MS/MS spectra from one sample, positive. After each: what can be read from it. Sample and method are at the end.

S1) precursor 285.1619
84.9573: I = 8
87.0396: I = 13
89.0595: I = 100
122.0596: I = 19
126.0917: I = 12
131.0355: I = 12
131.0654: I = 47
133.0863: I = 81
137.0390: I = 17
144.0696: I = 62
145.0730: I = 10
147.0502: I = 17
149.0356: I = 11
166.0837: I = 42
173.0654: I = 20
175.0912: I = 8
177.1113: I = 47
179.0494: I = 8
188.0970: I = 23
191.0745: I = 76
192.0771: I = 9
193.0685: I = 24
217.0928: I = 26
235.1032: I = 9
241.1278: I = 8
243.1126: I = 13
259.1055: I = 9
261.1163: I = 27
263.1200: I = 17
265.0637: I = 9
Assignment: By mass alone: 122.0596 C7H8NO+, 89.0595 C4H9O2+. Possible markers: 89.0595 (polyethylene glycol unit). No confident formula. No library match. Retention 3.3 min.

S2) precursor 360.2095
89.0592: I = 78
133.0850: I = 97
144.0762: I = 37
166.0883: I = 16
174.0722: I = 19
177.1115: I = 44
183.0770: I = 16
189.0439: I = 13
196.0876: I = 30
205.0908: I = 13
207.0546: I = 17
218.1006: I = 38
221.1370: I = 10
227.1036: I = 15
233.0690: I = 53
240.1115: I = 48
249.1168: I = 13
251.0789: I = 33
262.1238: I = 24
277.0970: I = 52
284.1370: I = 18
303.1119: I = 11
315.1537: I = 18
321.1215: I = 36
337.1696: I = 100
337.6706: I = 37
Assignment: By mass alone: 133.0850 C6H13O3+, 89.0592 C4H9O2+. Possible markers: 133.0850 (polyethylene glycol unit), 89.0592 (polyethylene glycol unit). No confident formula. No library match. Retention 3.5 min.

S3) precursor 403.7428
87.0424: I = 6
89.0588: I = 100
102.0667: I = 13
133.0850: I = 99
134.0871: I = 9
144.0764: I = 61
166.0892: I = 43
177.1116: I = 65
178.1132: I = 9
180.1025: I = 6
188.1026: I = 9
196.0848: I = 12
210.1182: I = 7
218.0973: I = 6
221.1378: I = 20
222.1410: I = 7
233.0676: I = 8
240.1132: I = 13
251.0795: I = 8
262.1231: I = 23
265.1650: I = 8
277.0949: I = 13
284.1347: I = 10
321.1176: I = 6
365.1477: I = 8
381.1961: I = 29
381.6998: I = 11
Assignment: By mass alone: 133.0850 C6H13O3+, 89.0588 C4H9O2+. Possible markers: 133.0850 (polyethylene glycol unit), 89.0588 (polyethylene glycol unit). No confident formula. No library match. Retention 3.7 min.

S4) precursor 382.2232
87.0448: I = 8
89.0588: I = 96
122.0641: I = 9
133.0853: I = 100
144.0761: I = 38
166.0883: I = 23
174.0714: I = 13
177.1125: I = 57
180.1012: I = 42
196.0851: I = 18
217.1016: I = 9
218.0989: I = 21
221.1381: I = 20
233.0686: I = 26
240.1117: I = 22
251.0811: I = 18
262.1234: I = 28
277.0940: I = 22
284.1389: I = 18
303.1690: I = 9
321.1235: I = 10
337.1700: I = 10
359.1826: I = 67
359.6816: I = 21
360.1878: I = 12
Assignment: By mass alone: 133.0853 C6H13O3+, 89.0588 C4H9O2+. Possible markers: 133.0853 (polyethylene glycol unit), 89.0588 (polyethylene glycol unit). No confident formula. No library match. Retention 3.6 min.

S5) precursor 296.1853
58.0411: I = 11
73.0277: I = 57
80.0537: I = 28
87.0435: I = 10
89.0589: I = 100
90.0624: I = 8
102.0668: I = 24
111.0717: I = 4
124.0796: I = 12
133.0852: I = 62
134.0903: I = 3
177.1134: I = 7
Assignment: By mass alone: 133.0852 C6H13O3+, 89.0589 C4H9O2+, 87.0435 C4H7O2+, 73.0277 C3H5O2+. Possible markers: 133.0852 (polyethylene glycol unit), 89.0589 (polyethylene glycol unit). No confident formula. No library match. Retention 3.4 min.

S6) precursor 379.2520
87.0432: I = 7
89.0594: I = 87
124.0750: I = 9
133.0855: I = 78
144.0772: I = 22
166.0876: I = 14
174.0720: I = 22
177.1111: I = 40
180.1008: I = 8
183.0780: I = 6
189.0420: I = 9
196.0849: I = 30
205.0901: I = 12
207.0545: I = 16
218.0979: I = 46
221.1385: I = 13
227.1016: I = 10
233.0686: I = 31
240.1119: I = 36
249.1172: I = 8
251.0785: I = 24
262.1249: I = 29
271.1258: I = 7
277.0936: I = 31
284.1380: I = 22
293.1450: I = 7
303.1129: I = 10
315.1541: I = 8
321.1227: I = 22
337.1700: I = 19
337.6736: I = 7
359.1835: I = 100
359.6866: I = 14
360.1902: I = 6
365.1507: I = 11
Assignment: By mass alone: 133.0855 C6H13O3+, 124.0750 C7H10NO+, 89.0594 C4H9O2+, 87.0432 C4H7O2+. Possible markers: 133.0855 (polyethylene glycol unit), 89.0594 (polyethylene glycol unit). No confident formula. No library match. Retention 3.6 min.

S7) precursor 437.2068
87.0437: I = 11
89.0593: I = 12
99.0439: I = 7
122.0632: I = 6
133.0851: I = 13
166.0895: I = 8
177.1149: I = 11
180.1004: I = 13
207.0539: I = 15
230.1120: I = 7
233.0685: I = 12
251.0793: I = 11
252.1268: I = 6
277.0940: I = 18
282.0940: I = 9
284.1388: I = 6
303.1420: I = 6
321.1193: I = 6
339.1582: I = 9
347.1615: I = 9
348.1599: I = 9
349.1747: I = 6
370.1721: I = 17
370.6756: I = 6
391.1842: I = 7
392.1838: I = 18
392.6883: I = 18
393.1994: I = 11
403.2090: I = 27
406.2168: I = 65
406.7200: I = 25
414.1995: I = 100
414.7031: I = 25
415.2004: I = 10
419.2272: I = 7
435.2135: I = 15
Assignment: By mass alone: 133.0851 C6H13O3+, 99.0439 C5H7O2+, 89.0593 C4H9O2+, 87.0437 C4H7O2+. No confident formula. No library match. Retention 3.7 min.

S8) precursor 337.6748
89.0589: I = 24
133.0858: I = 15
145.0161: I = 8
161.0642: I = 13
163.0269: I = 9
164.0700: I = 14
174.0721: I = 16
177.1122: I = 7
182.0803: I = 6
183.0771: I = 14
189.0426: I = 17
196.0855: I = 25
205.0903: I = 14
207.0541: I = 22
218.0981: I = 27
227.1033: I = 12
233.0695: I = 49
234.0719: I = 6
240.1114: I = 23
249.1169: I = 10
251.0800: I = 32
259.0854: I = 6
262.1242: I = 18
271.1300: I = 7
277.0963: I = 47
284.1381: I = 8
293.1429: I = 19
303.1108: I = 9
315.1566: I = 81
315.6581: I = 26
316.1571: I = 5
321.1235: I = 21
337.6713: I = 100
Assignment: By mass alone: 133.0858 C6H13O3+, 89.0589 C4H9O2+. Possible markers: 133.0858 (polyethylene glycol unit), 89.0589 (polyethylene glycol unit). No confident formula. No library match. Retention 3.5 min.

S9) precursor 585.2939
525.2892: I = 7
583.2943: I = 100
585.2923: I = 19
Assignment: Ion formula probably C24H50KO13+. Another ion of the same compound would help confirm this. Much of the strong signal is not assigned to this ion. Retention 3.3 min.

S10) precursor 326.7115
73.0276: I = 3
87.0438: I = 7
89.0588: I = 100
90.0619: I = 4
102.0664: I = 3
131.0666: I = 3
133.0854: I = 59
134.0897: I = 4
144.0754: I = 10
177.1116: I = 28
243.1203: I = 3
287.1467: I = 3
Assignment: By mass alone: 89.0588 C4H9O2+, 87.0438 C4H7O2+. Possible markers: 89.0588 (polyethylene glycol unit). No confident formula. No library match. Retention 3.5 min.

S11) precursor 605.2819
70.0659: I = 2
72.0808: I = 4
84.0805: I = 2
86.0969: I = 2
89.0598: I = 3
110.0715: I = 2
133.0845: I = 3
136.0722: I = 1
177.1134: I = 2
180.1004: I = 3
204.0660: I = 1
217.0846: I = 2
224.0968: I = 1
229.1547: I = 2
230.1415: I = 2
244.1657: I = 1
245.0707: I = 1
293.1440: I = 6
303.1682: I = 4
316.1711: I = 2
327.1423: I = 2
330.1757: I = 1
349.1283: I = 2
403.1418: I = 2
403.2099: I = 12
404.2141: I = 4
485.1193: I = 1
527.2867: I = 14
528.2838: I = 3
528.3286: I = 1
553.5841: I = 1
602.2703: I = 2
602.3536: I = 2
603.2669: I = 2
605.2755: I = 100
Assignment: By mass alone: 89.0598 C4H9O2+, 84.0805 C5H10N+, 72.0808 C4H10N+. Possible markers: 89.0598 (polyethylene glycol unit). No confident formula. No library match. Retention 3.4 min.

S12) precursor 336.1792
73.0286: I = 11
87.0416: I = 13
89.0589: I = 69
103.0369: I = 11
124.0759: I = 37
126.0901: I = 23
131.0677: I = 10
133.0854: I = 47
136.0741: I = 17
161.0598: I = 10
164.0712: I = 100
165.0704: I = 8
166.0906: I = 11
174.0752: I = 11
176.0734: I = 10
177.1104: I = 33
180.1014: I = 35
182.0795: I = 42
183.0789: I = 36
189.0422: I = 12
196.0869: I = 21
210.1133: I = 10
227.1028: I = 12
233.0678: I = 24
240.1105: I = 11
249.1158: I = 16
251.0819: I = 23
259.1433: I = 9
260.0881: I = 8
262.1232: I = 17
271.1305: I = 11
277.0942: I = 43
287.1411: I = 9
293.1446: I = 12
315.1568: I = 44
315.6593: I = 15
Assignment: By mass alone: 133.0854 C6H13O3+, 89.0589 C4H9O2+, 73.0286 C3H5O2+. Possible markers: 133.0854 (polyethylene glycol unit), 89.0589 (polyethylene glycol unit). No confident formula. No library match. Retention 3.5 min.

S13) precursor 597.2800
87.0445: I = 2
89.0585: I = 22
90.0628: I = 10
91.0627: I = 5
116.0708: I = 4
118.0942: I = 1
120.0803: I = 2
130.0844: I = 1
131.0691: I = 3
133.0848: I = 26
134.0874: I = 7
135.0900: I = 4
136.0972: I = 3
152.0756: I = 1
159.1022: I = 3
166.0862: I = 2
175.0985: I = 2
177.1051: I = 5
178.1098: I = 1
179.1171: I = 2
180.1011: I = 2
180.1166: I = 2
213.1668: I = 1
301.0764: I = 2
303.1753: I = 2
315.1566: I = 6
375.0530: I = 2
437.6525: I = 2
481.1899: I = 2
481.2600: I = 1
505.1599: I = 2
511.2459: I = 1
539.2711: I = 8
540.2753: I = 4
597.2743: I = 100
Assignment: By mass alone: 135.0900 C8H11N2+, 120.0803 C8H10N+, 89.0585 C4H9O2+. Possible markers: 89.0585 (polyethylene glycol unit). No confident formula. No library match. Retention 3.4 min.

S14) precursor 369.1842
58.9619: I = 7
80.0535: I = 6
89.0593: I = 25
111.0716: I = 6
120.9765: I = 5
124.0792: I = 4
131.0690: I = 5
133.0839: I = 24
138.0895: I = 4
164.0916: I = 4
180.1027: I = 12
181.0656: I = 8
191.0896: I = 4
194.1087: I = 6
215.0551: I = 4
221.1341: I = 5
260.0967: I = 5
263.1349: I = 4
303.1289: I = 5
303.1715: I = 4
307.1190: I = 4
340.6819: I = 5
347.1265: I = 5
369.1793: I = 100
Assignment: Ion formula probably C21H25N2O4+. Retention 3.6 min.

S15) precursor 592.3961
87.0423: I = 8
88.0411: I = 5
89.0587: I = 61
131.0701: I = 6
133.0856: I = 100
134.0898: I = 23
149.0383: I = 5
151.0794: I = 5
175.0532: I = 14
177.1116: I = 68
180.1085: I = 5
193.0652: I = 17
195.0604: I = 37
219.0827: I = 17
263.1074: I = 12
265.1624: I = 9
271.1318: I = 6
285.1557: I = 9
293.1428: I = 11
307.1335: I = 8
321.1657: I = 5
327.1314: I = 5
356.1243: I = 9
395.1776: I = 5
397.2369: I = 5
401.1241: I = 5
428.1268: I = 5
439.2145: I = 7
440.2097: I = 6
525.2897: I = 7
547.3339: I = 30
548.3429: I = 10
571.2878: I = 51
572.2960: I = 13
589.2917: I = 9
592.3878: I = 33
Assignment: Likely formula C26H54O13 ([M+NH4]+, ion C26H58NO13+). Class: Organooxygen compounds. Retention 3.3 min.
Assigned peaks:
592.3878 C26H58NO13+ (precursor)
271.1318 C17H19O3+
265.1624 C12H25O6+
177.1116 C8H17O4+
133.0856 C6H13O3+
131.0701 C6H11O3+
89.0587 C4H9O2+
Candidates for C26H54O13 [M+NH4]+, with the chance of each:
OCCOCCOCCOCCOCCOCCCCOCCOCCOCCOCCOCCOCCO (0.47)
none of these (0.53)

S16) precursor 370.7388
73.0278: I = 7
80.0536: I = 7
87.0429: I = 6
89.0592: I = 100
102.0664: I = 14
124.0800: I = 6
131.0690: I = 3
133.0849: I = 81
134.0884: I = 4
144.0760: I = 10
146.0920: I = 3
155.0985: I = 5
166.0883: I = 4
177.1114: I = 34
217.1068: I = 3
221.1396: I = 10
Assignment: By mass alone: 133.0849 C6H13O3+, 89.0592 C4H9O2+, 87.0429 C4H7O2+, 73.0278 C3H5O2+. Possible markers: 133.0849 (polyethylene glycol unit), 89.0592 (polyethylene glycol unit). No confident formula. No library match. Retention 3.6 min.

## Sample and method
Sample origin: Homo sapiens
Acquired on: maXis
Preparation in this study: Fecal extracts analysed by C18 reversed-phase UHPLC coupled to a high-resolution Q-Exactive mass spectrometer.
Clinical group: ulcerative colitis
Material: feces
Study: IBD Severity Part 2 Human Samples
Accession: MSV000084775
